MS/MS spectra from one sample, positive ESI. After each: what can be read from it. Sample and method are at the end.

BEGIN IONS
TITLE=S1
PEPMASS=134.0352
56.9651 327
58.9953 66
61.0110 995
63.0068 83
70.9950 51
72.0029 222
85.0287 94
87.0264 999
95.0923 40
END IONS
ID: Ion C5H9O2S+, likely [M+H]+ of C5H8O2S; structure open. The selected precursor is its M+1 isotope peak. Retention 1.7 min.

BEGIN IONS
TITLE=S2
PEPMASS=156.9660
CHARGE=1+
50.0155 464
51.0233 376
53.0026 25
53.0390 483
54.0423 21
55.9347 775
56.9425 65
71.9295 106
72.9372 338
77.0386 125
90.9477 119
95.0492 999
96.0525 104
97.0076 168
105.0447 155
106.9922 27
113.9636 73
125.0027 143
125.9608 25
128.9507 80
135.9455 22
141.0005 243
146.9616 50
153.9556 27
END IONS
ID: Formula: undetermined. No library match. Retention 2.0 min.

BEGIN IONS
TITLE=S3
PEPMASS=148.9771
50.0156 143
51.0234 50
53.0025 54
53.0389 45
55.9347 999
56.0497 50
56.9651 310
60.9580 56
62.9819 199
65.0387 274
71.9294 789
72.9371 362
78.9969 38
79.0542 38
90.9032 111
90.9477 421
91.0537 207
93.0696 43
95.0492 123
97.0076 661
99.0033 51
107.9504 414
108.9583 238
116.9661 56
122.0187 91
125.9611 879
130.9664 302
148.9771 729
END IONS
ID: Reads as inorganic or metal-containing ion. Retention 2.1 min.

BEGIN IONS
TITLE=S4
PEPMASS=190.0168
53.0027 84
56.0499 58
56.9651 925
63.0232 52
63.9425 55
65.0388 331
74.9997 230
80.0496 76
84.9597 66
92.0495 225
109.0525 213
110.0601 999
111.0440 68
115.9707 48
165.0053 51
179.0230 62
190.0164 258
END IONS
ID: Ion C6H8NO4S+, likely [M+H]+ of C6H7NO4S; structure open. This spectrum alone may not be enough to confirm it. Retention 2.1 min.
Peak formulas, by exact mass: 53.0027 C3HO+ | 56.0499 C3H6N+ | 63.0232 C5H3+ | 65.0388 C5H5+ | 80.0496 C5H6N+ | 92.0495 C6H6N+ loss of H2O4S | 109.0525 C6H7NO+• | 110.0601 C6H8NO+ loss of SO3 | 111.0440 C6H7O2+ loss of HNO2S | 190.0164 precursor
Possible structures for C6H7NO4S [M+H]+ (probability): 2-Aminophenyl sulfate, Nc1ccccc1OS(=O)(=O)O 0.12 | 4-aminophenyl hydrogen sulfate, Nc1ccc(OS(=O)(=O)O)cc1 0.04 | not listed 0.84

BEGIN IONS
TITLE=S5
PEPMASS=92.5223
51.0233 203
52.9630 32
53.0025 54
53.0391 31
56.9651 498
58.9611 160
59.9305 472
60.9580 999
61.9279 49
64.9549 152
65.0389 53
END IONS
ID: Formula: undetermined. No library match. Retention 3.2 min.

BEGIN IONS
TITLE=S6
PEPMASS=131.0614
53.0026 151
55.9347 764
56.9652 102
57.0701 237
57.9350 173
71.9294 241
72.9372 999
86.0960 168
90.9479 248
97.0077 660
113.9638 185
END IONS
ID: Small ions: 57.0701 C4H9+. Formula: undetermined. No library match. Retention 6.7 min.

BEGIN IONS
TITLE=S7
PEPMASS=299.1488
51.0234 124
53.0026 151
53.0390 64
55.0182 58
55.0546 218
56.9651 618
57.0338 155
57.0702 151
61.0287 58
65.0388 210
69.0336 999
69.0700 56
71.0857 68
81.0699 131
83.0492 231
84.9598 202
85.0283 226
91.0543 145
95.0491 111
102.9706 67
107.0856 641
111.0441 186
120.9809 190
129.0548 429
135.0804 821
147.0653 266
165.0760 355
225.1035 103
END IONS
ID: Ranked ion formulas (unconfirmed): C15H23O6+ (84% of fragment height). If right, neutral C15H22O6, [M+H]+. If C15H23O6+: assigned ions: 165.0760 C6H13O5+, 147.0653 C6H11O4+, 135.0804 C9H11O+, 129.0548 C6H9O3+, 111.0441 C6H7O2+, 107.0856 C8H11+, 95.0491 C6H7O+, 91.0543 C7H7+, 85.0283 C4H5O2+, 83.0492 C5H7O+, 81.0699 C6H9+, 71.0857 C5H11+, 69.0700 C5H9+, 69.0336 C4H5O+, 65.0388 C5H5+, 61.0287 C2H5O2+, 57.0702 C4H9+, 57.0338 C3H5O+, 55.0546 C4H7+, 55.0182 C3H3O+, 53.0390 C4H5+, 53.0026 C3HO+, 51.0234 C4H3+. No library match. Retention 6.8 min.

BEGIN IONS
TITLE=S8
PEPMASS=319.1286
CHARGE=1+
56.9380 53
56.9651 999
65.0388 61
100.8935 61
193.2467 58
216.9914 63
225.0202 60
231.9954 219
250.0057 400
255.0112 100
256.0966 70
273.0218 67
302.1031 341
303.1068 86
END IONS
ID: Best ion formula, uncertain: C16H19N2O5+. This scan alone may not settle the call. Some main peaks are unassigned, so the spectrum may be mixed. Retention 7.0 min.

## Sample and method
Organism: Homo sapiens
MS platform: Q Exactive
This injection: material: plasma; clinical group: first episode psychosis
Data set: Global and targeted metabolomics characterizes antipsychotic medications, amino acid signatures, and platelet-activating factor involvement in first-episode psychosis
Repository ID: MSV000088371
